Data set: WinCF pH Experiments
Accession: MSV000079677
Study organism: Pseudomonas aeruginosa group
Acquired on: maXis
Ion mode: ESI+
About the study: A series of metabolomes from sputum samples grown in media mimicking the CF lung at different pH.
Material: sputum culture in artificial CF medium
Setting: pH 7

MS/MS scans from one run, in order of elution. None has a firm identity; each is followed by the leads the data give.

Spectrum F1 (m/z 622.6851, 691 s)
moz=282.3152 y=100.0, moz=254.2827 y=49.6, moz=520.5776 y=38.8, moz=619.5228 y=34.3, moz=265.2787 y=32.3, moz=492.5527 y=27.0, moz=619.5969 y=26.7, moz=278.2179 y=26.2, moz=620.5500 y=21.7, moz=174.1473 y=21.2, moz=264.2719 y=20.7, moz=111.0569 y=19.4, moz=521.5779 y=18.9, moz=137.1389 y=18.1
Best ion formula, uncertain: C42H88NO+.

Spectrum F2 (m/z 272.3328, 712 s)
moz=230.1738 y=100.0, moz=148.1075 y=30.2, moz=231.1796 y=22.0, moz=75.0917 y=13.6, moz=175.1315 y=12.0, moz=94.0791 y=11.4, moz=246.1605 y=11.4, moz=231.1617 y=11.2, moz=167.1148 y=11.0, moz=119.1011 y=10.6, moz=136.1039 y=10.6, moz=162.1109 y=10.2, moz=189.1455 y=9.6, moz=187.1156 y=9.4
No confident formula. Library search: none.

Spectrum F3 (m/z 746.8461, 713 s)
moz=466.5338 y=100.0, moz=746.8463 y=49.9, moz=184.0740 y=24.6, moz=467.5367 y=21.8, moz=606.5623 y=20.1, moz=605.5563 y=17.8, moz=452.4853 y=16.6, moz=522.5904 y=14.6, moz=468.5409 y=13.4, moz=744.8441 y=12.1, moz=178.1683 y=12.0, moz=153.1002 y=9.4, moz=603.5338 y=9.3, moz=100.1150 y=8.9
Best ion formula, uncertain: C52H108N+.
